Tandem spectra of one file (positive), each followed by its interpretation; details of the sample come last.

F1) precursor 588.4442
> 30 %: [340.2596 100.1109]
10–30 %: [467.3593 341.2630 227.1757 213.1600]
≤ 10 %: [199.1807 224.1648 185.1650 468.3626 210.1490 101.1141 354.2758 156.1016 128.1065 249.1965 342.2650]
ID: Tentatively CNC(C(=O)N(C)C(C(=O)N(C)C(C(=O)N(C)C(CC(C)C)C(=O)NCCc1ccccc1)C(C)C)C(C)C)C(C)C or a related isomer (C33H57N5O4, [M+H]+). RT 475 s.
Peaks:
  224.1648 C13H22NO2+
  210.1490 C12H20NO2+
  199.1807 C11H23N2O+
  185.1650 C10H21N2O+
  100.1109 C6H14N+

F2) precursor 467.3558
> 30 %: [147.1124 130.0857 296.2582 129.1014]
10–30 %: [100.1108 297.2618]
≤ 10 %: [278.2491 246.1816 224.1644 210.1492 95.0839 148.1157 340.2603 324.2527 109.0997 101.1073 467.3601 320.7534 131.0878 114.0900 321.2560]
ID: Low-mass fragments fit 100.1108 C6H14N+. Ranked ion formulas (unconfirmed): C25H47N4O4+ (score 0.12, explains 91%). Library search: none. RT 476 s.

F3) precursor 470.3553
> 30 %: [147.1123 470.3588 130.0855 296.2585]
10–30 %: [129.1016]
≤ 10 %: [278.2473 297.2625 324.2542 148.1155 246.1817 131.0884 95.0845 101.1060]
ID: Best ion formula, uncertain: C25H48N3O5+. RT 478 s.
Peaks:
  470.3588 precursor
  296.2585 C18H34NO2+
  278.2473 C18H32NO+
  147.1123 C6H15N2O2+
  130.0855 C6H12NO2+
  129.1016 C6H13N2O+

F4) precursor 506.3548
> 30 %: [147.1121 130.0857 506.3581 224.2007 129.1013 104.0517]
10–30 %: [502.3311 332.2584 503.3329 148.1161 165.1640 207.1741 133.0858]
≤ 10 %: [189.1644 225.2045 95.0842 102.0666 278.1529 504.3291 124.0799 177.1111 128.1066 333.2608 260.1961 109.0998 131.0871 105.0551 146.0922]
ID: C28H48N3O5+; most likely C28H47N3O5 as [M+H]+. No structure assigned. This scan alone may not settle the call. RT 479 s.
Peaks:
  506.3581 precursor
  332.2584 C21H34NO2+
  278.1529 C19H20NO+
  260.1961 C12H26N3O3+
  224.2007 C14H26NO+
  207.1741 C14H23O+
  189.1644 C14H21+
  165.1640 C12H21+
  147.1121 C6H15N2O2+
  130.0857 C6H12NO2+
  129.1013 C6H13N2O+
  128.1066 C7H14NO+
  109.0998 C8H13+
  102.0666 C3H8N3O+
  95.0842 C7H11+

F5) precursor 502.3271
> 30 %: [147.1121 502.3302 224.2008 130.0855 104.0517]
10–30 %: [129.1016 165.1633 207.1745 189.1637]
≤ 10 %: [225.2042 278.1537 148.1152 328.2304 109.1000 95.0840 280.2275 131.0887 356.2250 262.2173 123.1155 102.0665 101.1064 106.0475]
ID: C25H48N3O5S+; most likely C25H47N3O5S as [M+H]+. No structure assigned. RT 483 s.
Possible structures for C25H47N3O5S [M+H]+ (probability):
  CCCCC=CCCCCCC(O)CC(=O)NC(CCSC)C(=O)NC(CCCCN)C(=O)O (in silico): 0.10
  other: 0.90
Peaks:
  502.3302 precursor
  328.2304 C18H34NO2S+
  280.2275 C17H30NO2+
  278.1537 C11H24N3O3S+
  224.2008 C14H26NO+
  207.1745 C14H23O+
  189.1637 C14H21+
  165.1633 C12H21+
  147.1121 C6H15N2O2+
  130.0855 C6H12NO2+
  129.1016 C6H13N2O+
  109.1000 C8H13+
  104.0517 C4H10NS+
  95.0840 C7H11+

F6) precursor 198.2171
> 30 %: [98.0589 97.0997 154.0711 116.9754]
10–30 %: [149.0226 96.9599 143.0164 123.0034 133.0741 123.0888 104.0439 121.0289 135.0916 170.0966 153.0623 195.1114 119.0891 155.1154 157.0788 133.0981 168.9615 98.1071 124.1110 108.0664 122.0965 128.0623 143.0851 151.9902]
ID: Formula: undetermined. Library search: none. RT 483 s.

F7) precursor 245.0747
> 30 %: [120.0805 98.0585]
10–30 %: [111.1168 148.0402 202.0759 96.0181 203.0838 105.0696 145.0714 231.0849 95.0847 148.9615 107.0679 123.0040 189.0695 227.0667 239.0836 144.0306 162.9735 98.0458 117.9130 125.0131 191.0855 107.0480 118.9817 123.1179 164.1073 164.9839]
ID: Ranked ion formulas (unconfirmed): C9H13N2O6+ (score 0.78, explains 63%). Top candidate: [M+H]+ of C9H12N2O6. If C9H13N2O6+: peaks explained: 227.0667 C9H11N2O5+, 148.0402 C8H6NO2+, 120.0805 C8H10N+, 107.0480 C7H7O+, 105.0696 C8H9+, 98.0585 C5H8NO+, 95.0847 C7H11+. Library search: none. RT 486 s.

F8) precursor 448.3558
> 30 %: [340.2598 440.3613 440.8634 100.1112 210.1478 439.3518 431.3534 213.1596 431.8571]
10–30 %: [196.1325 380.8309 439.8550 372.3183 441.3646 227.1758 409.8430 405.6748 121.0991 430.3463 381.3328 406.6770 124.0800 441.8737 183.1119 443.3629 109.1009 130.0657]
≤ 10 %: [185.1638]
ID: Mass differences fit H2O to 430.3463. Low-mass fragments fit 100.1112 C6H14N+. Formula: undetermined. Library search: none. RT 487 s.

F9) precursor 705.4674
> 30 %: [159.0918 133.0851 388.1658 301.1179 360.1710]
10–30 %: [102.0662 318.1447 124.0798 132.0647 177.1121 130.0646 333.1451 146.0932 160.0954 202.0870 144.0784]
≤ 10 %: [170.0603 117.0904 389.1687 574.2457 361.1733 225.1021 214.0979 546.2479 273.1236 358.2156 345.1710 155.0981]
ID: C37H65N6O5S+; most likely C37H64N6O5S as [M+H]+. No structure assigned. This scan alone may not settle the call. RT 487 s.
Peaks:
  159.0918 C10H11N2+
  144.0784 C10H10N+
  132.0647 C5H10NO3+
  130.0646 C9H8N+
  117.0904 C6H13O2+
  102.0662 C3H8N3O+

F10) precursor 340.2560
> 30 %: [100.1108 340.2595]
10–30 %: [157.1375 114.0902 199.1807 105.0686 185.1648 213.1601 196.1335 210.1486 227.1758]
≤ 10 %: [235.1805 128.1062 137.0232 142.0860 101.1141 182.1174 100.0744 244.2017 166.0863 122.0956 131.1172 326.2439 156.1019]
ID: Low-mass fragments fit 100.1108 C6H14N+. Ranked ion formulas (unconfirmed): C18H34N3O3+ (score 0.28, explains 89%). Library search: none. RT 489 s.

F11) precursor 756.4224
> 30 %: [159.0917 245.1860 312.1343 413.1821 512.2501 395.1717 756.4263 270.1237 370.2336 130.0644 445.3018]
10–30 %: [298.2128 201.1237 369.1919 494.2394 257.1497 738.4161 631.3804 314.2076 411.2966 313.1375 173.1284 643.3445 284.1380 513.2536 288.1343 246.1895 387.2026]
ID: Tentatively CCC(C)C1NC(=O)C(C(C)C)NC(=O)C(C(C)O)NC(=O)C(Cc2c[nH]c3ccccc23)NC(=O)C(NC(C)=O)C(C)OC(=O)C(CC(C)C)NC1=O or a related isomer (C38H57N7O9, [M+H]+). Class: Peptidomimetics. RT 489 s.
Possible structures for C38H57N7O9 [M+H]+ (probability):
  CCC(C)C1NC(=O)C(C(C)C)NC(=O)C(C(C)O)NC(=O)C(Cc2c[nH]c3ccccc23)NC(=O)C(NC(C)=O)C(C)OC(=O)C(CC(C)C)NC1=O: 0.38
  other: 0.62
Peaks:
  756.4263 precursor
  738.4161 C38H56N7O8+ (loss of H2O)
  512.2501 C26H34N5O6+
  284.1380 C16H18N3O2+
  201.1237 C9H17N2O3+
  173.1284 C8H17N2O2+
  159.0917 C10H11N2+
  130.0644 C9H8N+

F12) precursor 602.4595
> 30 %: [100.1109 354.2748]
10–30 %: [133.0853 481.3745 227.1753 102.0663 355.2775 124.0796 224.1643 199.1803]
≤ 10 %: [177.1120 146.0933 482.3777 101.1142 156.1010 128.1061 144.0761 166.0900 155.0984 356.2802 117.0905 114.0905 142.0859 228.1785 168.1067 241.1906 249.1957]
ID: C34H60N5O4+; most likely C34H59N5O4 as [M+H]+. No structure assigned. Class: Carboxylic acids and derivatives. RT 493 s.
Possible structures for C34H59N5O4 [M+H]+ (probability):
  CC(C)CC(N)C(=O)NC(CC(C)C)C(=O)N(C)C(CC(C)C)C(=O)N(C)C(CC(C)C)C(=O)NCCc1ccccc1: 0.15
  other: 0.85
Peaks:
  227.1753 C12H23N2O2+
  224.1643 C13H22NO2+
  199.1803 C11H23N2O+
  156.1010 C8H14NO2+
  128.1061 C7H14NO+
  102.0663 C3H8N3O+
  100.1109 C6H14N+

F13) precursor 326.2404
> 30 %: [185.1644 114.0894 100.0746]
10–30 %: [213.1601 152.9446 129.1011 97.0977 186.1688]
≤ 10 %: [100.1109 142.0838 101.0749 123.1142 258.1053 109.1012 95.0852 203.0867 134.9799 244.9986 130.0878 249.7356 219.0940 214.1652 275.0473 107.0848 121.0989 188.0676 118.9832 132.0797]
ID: Low-mass fragments fit 109.1012 C8H13+, 100.1109 C6H14N+. Ranked ion formulas (unconfirmed): C17H32N3O3+ (score 0.35, explains 60%). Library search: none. RT 494 s.

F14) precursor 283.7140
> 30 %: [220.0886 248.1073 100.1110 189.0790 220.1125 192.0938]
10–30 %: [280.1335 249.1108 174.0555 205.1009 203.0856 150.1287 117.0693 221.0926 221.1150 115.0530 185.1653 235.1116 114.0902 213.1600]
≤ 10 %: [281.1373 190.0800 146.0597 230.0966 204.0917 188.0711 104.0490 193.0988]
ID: Formula: undetermined. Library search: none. RT 495 s.

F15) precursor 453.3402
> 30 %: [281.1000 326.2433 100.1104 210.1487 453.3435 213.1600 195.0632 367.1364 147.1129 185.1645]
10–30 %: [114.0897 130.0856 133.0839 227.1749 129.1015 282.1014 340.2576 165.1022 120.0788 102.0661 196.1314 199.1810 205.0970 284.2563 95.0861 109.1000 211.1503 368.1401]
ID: Low-mass fragments fit 100.1104 C6H14N+, 95.0861 C7H11+. Formula: undetermined. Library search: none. RT 496 s.

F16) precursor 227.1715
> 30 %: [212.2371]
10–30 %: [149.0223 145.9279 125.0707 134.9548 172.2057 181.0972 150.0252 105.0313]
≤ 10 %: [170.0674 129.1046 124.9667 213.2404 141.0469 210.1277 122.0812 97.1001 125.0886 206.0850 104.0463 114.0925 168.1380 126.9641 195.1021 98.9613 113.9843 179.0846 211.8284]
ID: Formula: undetermined. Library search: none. RT 497 s.

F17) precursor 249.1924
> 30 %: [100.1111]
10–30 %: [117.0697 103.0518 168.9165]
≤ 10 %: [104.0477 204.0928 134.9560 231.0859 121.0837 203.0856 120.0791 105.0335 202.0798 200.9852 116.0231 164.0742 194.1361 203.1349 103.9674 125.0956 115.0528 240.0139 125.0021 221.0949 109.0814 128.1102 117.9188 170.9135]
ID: Low-mass fragments fit 100.1111 C6H14N+. Ranked ion formulas (unconfirmed): C15H25N2O+ (score 0.11, explains 47%). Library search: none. RT 498 s.

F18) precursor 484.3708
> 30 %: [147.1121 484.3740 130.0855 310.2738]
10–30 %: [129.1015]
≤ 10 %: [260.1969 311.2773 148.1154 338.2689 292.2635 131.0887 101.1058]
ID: C26H50N3O5+; most likely C26H49N3O5 as [M+H]+. No structure assigned. RT 499 s.
Peaks:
  484.3740 precursor
  338.2689 C20H36NO3+
  310.2738 C19H36NO2+
  147.1121 C6H15N2O2+
  130.0855 C6H12NO2+
  129.1015 C6H13N2O+

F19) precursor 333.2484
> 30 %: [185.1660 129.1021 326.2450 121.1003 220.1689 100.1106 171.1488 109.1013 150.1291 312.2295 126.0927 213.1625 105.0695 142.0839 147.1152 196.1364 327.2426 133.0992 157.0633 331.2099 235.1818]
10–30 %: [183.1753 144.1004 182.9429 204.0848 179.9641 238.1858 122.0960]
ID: Low-mass fragments fit 109.1013 C8H13+, 100.1106 C6H14N+. Formula: undetermined. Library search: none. RT 501 s.

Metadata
Species: Photorhabdus or Xenorhabdus
Mass spectrometer: impact
Preparation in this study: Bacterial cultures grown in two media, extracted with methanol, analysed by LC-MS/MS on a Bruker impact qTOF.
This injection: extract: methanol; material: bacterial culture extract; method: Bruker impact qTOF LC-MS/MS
Title: PhotoXeno Thai screen
